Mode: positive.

{"spectrumId": "S1", "precursorMz": 346.1618, "charge": "1+", "m_z": [70.0291,70.0655,72.0811,85.0286,86.0966,102.0551,113.0236,118.0864,123.1170,129.1024,132.1021,143.1181,144.0657,149.0599,153.0548,158.0451,172.0607,175.1079,185.0811,226.1191,229.0823,268.1295], "ab": [0.112,0.183,0.525,0.135,0.521,1.000,0.117,0.225,0.629,0.338,0.156,0.127,0.809,0.160,0.187,0.232,0.934,0.266,0.372,0.142,0.432,0.307], "assignment": ["C3H4NO+","C4H8N+","C4H10N+","C4H5O2+","C5H12N+","C4H8NO2+","C5H5O3+","C5H12NO2+","C9H15+","C6H13N2O+","C6H14NO2+","C7H15N2O+","C6H10NO3+","C9H9O2+","C8H9O3+","C6H8NO4+","C7H10NO4+","C7H15N2O3+","C9H13O4+","C10H16N3O3+","C9H13N2O5+","C12H18N3O4+"]}
Annotation: Tentative composition C14H24N3O7+. Retention time: 117 s.

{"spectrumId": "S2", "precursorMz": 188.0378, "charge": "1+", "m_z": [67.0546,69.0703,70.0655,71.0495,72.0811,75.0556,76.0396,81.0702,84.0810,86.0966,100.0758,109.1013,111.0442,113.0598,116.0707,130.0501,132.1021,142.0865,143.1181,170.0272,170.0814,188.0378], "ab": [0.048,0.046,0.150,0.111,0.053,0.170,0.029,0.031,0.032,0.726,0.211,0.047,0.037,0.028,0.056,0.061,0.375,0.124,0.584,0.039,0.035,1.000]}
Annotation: Low-mass fragments fit 130.0501 C5H8NO3+, 116.0707 C5H10NO2+, 111.0442 C6H7O2+, 100.0758 C5H10NO+, 71.0495 C4H7O+, 70.0655 C4H8N+, 69.0703 C5H9+, 67.0546 C5H7+. Commonly read as 70.0655 (proline immonium), though other structures fit. Retention time: 33 s.

{"spectrumId": "S3", "precursorMz": 353.1352, "charge": "1+", "m_z": [70.0655,81.0338,84.0810,91.8899,91.8927,120.0807,126.1027,146.0603,147.0442,159.1129,162.0552,241.0800,243.1134,257.0924,271.1082,272.1112,290.1022,299.1033,306.0976,317.1137,335.1241,336.1077], "ab": [0.075,0.102,0.118,0.074,0.077,0.097,0.121,0.165,0.081,0.177,0.283,0.125,0.228,0.137,1.000,0.161,0.130,0.132,0.114,0.224,0.248,0.074], "assignment": ["C4H8N+","C5H5O+","C5H10N+","","","C8H10N+","","C9H8NO+","C9H7O2+","C7H15N2O2+","C9H8NO2+","","C14H15N2O2+","C14H13N2O3+","C15H15N2O3+","","C15H16NO5+","C16H15N2O4+","C15H16NO6+","C16H17N2O5+","C16H19N2O6+","C16H18NO7+"]}
Annotation: Tentative composition C16H21N2O7+. This ion alone may not settle the call. Retention time: 97 s.

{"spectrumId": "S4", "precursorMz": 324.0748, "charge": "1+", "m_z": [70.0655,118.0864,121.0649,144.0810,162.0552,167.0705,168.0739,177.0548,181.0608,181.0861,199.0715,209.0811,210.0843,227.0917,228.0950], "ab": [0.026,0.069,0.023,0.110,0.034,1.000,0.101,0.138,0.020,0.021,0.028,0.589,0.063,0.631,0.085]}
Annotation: Low-mass fragments fit 167.0705 C9H11O3+, 144.0810 C10H10N+, 118.0864 C5H12NO2+. Retention time: 111 s.

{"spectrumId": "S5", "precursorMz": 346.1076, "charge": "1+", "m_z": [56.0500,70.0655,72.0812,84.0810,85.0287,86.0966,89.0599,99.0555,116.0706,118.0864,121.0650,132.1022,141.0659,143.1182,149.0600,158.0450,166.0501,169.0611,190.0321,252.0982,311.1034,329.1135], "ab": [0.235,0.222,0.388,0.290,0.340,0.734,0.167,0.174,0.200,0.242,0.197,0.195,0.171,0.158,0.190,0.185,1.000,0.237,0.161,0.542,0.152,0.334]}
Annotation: Ranked ion formulas (unconfirmed): C13H20N3O6S+ 0.09. Low-mass fragments fit 169.0611 C7H9N2O3+, 158.0450 C6H8NO4+, 143.1182 C7H15N2O+, 141.0659 C6H9N2O2+, 132.1022 C6H14NO2+, 121.0650 C8H9O+, 118.0864 C5H12NO2+, 116.0706 C5H10NO2+, 99.0555 C4H7N2O+, 89.0599 C4H9O2+, 86.0966 C5H12N+, 85.0287 C4H5O2+, 84.0810 C5H10N+, 72.0812 C4H10N+, 70.0655 C4H8N+, 56.0500 C3H6N+. Commonly read as 89.0599 (polyethylene glycol unit), 86.0966 (leucine or isoleucine immonium), 84.0810 (lysine or pipecolate immonium), though other structures fit. Retention time: 125 s.

{"spectrumId": "S6", "precursorMz": 372.0872, "charge": "1+", "m_z": [60.0449,72.0810,84.0810,86.0966,91.8907,115.0506,130.0652,140.0709,146.0600,147.0767,162.0550,163.0587,163.0756,188.0708,189.0747,191.0533,198.0763,205.0974,206.1008,209.0643,246.1237,292.1295], "ab": [0.231,0.155,0.228,0.252,0.137,0.133,0.138,0.518,0.139,0.112,0.441,0.289,0.160,1.000,0.101,0.104,0.833,0.634,0.109,0.174,0.169,0.837], "assignment": ["C2H6NO+","C4H10N+","C5H10N+","C5H12N+","","C4H7N2O2+","C9H8N+","C7H10NO2+","C9H8NO+","C5H11N2O3+","C9H8NO2+","","C10H11O2+","C11H10NO2+","","C11H11OS+","C9H12NO4+","C11H13N2O2+","","","C13H16N3O2+","C14H18N3O4+"]}
Annotation: Likely formula C14H17N3O7S ([M+H]+, ion C14H18N3O7S+). Class: Carboxylic acids and derivatives. Retention time: 91 s.
Ranked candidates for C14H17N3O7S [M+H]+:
- NC(COS(=O)(=O)O)C(=O)NC(Cc1c[nH]c2ccccc12)C(=O)O (in silico), p=21%
- other, p=79%

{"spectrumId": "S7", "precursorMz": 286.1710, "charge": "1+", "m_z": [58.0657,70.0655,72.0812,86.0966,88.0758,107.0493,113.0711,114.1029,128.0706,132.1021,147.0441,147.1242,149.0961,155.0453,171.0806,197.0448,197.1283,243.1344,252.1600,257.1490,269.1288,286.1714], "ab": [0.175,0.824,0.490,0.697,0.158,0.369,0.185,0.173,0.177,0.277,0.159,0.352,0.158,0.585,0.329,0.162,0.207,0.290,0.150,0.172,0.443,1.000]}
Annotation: Low-mass fragments fit 147.1242 C5H15N4O+, 114.1029 C5H12N3+, 113.0711 C5H9N2O+, 86.0966 C5H12N+, 72.0812 C4H10N+, 70.0655 C4H8N+, 58.0657 C3H8N+. Commonly read as 86.0966 (leucine or isoleucine immonium), 70.0655 (proline immonium), though other structures fit. Retention time: 135 s.

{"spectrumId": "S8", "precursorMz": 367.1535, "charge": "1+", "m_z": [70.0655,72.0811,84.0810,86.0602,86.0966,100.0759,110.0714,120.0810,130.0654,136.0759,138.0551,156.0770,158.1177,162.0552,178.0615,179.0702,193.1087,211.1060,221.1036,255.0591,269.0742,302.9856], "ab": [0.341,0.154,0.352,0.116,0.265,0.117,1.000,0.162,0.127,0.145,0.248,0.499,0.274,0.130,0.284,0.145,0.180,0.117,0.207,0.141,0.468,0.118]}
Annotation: Low-mass fragments fit 158.1177 C8H16NO2+, 156.0770 C6H10N3O2+, 138.0551 C7H8NO2+, 136.0759 C8H10NO+, 130.0654 C9H8N+, 120.0810 C8H10N+, 110.0714 C5H8N3+, 100.0759 C5H10NO+, 86.0966 C5H12N+, 86.0602 C4H8NO+, 84.0810 C5H10N+, 72.0811 C4H10N+, 70.0655 C4H8N+. Commonly read as 120.0810 (phenylalanine immonium), 110.0714 (histidine immonium), 86.0966 (leucine or isoleucine immonium), though other structures fit. Retention time: 117 s.

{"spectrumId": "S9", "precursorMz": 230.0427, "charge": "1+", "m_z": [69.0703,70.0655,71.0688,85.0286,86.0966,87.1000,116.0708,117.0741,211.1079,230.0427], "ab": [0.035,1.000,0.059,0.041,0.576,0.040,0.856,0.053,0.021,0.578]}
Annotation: The ion is C10H9NNaO4+. This ion alone may not settle the call. Retention time: 46 s.

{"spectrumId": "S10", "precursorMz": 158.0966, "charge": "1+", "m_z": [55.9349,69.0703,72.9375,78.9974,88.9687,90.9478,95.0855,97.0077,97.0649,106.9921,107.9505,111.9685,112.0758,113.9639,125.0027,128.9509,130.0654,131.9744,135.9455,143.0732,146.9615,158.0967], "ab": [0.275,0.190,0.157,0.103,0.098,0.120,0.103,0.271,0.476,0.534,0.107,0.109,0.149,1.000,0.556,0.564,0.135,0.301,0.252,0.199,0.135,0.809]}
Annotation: The ion is C11H12N+. May be an in-source fragment. Some main peaks are unassigned, so the spectrum may be mixed. Retention time: 121 s.

{"spectrumId": "S11", "precursorMz": 538.2875, "charge": "1+", "m_z": [70.0655,72.0811,84.0810,86.0967,98.0602,110.0715,114.0915,116.0708,126.0553,146.0814,166.0613,195.1131,201.1236,213.1237,214.1269,239.1144,283.1404,302.0699,310.1765,311.1354,311.1795,424.2210], "ab": [0.819,0.396,0.123,0.165,0.099,0.211,0.067,0.367,0.181,0.064,0.071,0.140,0.091,0.854,0.143,0.138,0.303,0.129,1.000,0.083,0.135,0.074], "assignment": ["C4H8N+","C4H10N+","C5H10N+","C5H12N+","C5H8NO+","C5H8N3+","C6H12NO+","C5H10NO2+","C6H8NO2+","C6H12NO3+","C7H8N3O2+","C10H15N2O2+","C9H17N2O3+","C10H17N2O3+","","C10H15N4O3+","C12H19N4O4+","","C15H24N3O4+","C13H19N4O5+","",""]}
Annotation: Likely formula C25H39N5O8 ([M+H]+, ion C25H40N5O8+). Retention time: 130 s.

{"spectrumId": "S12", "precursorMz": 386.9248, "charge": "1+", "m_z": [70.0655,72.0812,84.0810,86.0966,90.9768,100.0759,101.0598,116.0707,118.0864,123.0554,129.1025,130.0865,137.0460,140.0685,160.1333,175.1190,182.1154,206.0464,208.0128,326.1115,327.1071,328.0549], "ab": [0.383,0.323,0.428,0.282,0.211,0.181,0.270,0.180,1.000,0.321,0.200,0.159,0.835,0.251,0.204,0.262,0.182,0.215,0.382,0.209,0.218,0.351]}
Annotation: Low-mass fragments fit 160.1333 C8H18NO2+, 137.0460 C5H5N4O+, 130.0865 C6H12NO2+, 129.1025 C6H13N2O+, 123.0554 C6H7N2O+, 118.0864 C5H12NO2+, 116.0707 C5H10NO2+, 101.0598 C5H9O2+, 100.0759 C5H10NO+, 86.0966 C5H12N+, 84.0810 C5H10N+, 72.0812 C4H10N+, 70.0655 C4H8N+. Commonly read as 86.0966 (leucine or isoleucine immonium), 84.0810 (lysine or pipecolate immonium), 70.0655 (proline immonium), though other structures fit. Retention time: 15 s.

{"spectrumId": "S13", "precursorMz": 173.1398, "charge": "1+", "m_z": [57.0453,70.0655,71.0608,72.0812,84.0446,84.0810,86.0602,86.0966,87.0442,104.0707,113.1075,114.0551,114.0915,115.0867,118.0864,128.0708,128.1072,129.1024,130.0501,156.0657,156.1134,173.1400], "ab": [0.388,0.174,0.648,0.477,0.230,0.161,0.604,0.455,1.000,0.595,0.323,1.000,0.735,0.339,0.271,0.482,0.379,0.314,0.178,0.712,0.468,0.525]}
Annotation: Tentative composition C7H17N4O+. This ion alone may not settle the call. Retention time: 21 s.

{"spectrumId": "S14", "precursorMz": 389.2040, "charge": "1+", "m_z": [70.0655,71.0860,72.0812,84.0447,84.0810,86.0967,102.0551,110.0716,116.0709,120.0809,129.1023,130.0502,132.1022,147.0766,149.0235,167.0340,209.0560,241.0823,242.1501,243.1343,244.1084,258.1090], "ab": [0.401,0.088,0.102,0.116,0.202,0.357,1.000,0.091,0.144,0.110,0.088,0.087,0.090,0.793,0.760,0.085,0.099,0.191,0.098,0.119,0.854,0.420], "assignment": ["C4H8N+","C5H11+","C4H10N+","C4H6NO+","C5H10N+","C5H12N+","C4H8NO2+","C5H8N3+","C5H10NO2+","C8H10N+","C6H13N2O+","C5H8NO3+","C6H14NO2+","C5H11N2O3+","C8H5O3+","C8H7O4+","C9H9N2O4+","C10H13N2O5+","C11H20N3O3+","C11H19N2O4+","C13H14N3O2+","C10H16N3O5+"]}
Annotation: Tentative composition C16H29N4O7+. Retention time: 118 s.
Ranked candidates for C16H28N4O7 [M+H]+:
- Ile-Glu-Gln, CCC(C)C(N)C(=O)NC(CCC(=O)O)C(=O)NC(CCC(N)=O)C(=O)O, p=8%
- Glu-Gln-Leu, CC(C)CC(NC(=O)C(CCC(N)=O)NC(=O)C(N)CCC(=O)O)C(=O)O, p=7%
- Leu-Glu-Gln, CC(C)CC(N)C(=O)NC(CCC(=O)O)C(=O)NC(CCC(N)=O)C(=O)O, p=6%
- Gln-Glu-Ile, CCC(C)C(NC(=O)C(CCC(=O)O)NC(=O)C(N)CCC(N)=O)C(=O)O, p=5%
- Glu-Gln-Ile, CCC(C)C(NC(=O)C(CCC(N)=O)NC(=O)C(N)CCC(=O)O)C(=O)O, p=4%
- other, p=70%

{"spectrumId": "S15", "precursorMz": 280.0489, "charge": "1+", "m_z": [58.0656,60.0813,70.0655,72.0812,84.0811,89.1075,107.0492,116.0708,117.0740,118.0863,134.0602,136.0622,136.0759,137.0794,144.0656,149.0236,151.0843,162.0412,176.0707,235.1054,235.1444,264.1234], "ab": [0.071,0.217,0.305,0.253,0.106,0.130,0.082,1.000,0.098,0.088,0.251,0.130,0.946,0.144,0.072,0.188,0.132,0.161,0.099,0.141,0.859,0.076], "assignment": ["","","","","","","C7H7O+","","","","","","","","","C8H5O3+","","","","","",""]}
Annotation: Tentative composition C9H14NO7S+. A better scan would help confirm this. Retention time: 43 s.

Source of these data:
Sample origin: Mus musculus
MS platform: Q Exactive
Sample: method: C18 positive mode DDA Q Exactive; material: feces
Title: Maternal Infant Mouse Antibiotics
Accession: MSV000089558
